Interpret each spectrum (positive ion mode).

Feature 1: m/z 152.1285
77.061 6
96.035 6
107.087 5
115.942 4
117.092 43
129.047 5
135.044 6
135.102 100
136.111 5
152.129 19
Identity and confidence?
C6H18NO3+; most likely C6H14O3 as [M+NH4]+. No structure assigned. This scan alone may not settle the call. Confidence 0.91. RT = 1.1 min.
Peak formulas, by exact mass: 152.129 C6H18NO3+ (precursor); 135.102 C6H15O3+ (loss of NH3); 117.092 C6H13O2+ (loss of H2O + NH3); 77.061 C3H9O2+ (loss of C3H9NO)

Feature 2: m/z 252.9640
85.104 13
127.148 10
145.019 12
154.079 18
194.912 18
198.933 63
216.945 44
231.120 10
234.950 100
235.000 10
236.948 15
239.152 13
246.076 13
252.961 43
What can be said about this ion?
Likely inorganic or metal-containing ion. This scan alone may not settle the call. Confidence 0.78. RT = 1.1 min

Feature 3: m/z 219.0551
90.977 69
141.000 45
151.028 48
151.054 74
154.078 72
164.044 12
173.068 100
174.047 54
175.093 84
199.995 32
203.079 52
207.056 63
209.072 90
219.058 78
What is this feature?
Reads as calcium adduct ion (CaC7H15O5+). This scan alone may not settle the call. Confidence 0.90. RT = 1.2 min

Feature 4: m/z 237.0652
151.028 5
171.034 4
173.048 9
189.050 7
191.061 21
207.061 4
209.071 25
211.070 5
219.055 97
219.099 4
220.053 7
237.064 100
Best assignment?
C14H9N2O2+; most likely C14H8N2O2 as [M+H]+. No structure assigned. This scan alone may not settle the call. Confidence 0.83. RT = 0.9 min.
Possible structures for C14H8N2O2 [M+H]+ (probability): O=c1[nH]c2cc3c4c(cccc4c2[nH]c1=O)C=C3: 0.22; O=c1ccc2nc(O)cc3c4ccccc4n1c23: 0.09; O=c1cccc(C#CC#Cc2cccc(=O)[nH]2)[nH]1: 0.07; something else: 0.62
Peak formulas, by exact mass: 237.064 C14H9N2O2+ (precursor); 209.071 C13H9N2O+ (loss of CO); 191.061 C13H7N2+ (loss of CH2O2)

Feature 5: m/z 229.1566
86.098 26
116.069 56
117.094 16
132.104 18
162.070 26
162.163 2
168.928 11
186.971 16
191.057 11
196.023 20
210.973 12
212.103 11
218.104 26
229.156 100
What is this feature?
Composition C11H21N2O3+; not identified further. This scan alone may not settle the call. RT = 1.1 min

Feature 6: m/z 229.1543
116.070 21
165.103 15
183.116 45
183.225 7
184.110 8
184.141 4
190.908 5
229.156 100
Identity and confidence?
Composition C11H21N2O3+; not identified further. This scan alone may not settle the call. RT = 1.1 min

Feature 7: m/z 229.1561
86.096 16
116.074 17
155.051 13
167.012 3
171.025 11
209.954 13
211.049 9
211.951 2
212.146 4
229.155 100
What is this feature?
Composition C11H21N2O3+; not identified further. This scan alone may not settle the call. RT = 1.0 min

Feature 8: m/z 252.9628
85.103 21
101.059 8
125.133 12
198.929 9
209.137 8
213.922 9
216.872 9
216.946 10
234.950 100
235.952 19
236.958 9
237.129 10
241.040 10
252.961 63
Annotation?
Likely inorganic or metal-containing ion. Confidence 0.80. RT = 1.1 min

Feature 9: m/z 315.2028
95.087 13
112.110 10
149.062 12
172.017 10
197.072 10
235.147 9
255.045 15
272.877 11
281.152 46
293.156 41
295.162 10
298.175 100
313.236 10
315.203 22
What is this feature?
Precursor loses NH3 to 298.175. Small ions: 95.087 C7H11+. No formula scored well. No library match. RT = 1.0 min

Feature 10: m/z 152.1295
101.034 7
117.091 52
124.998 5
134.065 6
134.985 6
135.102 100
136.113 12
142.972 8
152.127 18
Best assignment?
C6H18NO3+; most likely C6H14O3 as [M+NH4]+. No structure assigned. Confidence 0.78. RT = 1.1 min.
Possible structures for C6H14O3 [M+NH4]+ (probability): 1,1'-oxydi-2-propanol, CC(O)COCC(C)O: 0.17; poly(propylene glycol) macromolecule, CC(O)COC(C)CO: 0.12; 3-(3-hydroxypropoxy)propan-1-ol, OCCCOCCCO: 0.07; something else: 0.64
Peak formulas, by exact mass: 152.127 C6H18NO3+ (precursor); 135.102 C6H15O3+ (loss of NH3); 117.091 C6H13O2+ (loss of H2O + NH3)

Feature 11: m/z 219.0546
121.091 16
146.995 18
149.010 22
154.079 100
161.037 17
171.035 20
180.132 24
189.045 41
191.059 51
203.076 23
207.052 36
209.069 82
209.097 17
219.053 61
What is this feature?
Ion formula probably C14H7N2O+. This ion alone may not settle the call. Some main peaks are unassigned, so the spectrum may be mixed. RT = 1.0 min

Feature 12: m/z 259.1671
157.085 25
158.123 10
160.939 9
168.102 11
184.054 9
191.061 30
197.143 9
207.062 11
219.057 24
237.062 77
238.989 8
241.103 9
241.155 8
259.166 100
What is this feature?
Precursor loses H2O to 241.155, C3H9NO2 to 168.102. No formula scored well. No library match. RT = 1.0 min

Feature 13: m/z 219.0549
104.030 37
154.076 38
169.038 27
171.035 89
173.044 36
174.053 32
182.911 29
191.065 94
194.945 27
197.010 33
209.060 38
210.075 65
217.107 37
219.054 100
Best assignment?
Ion formula probably C14H7N2O+. This ion alone may not settle the call. Some main peaks are unassigned, so the spectrum may be mixed. RT = 1.1 min

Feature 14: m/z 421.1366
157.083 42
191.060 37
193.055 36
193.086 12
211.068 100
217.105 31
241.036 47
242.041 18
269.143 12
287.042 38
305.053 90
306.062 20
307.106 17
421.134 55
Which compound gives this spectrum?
Candidate ion formulas, none certain: C18H21N4O8+ 0.10. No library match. RT = 0.9 min

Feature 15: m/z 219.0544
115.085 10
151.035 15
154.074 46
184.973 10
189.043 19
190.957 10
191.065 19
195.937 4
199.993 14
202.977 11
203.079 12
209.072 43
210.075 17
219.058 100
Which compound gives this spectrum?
Precursor loses CH2O to 189.043. Small ions: 115.085 C5H11N2O+. No formula scored well. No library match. RT = 1.1 min

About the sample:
Sample origin: Homo sapiens
Instrument: maXis
Sample: method: C18 reverse phase, ESI positive, maXis; extract: ethanol-water 1:1; clinical group: healthy; material: facial skin swab
Title: Shiseido skin samples
MassIVE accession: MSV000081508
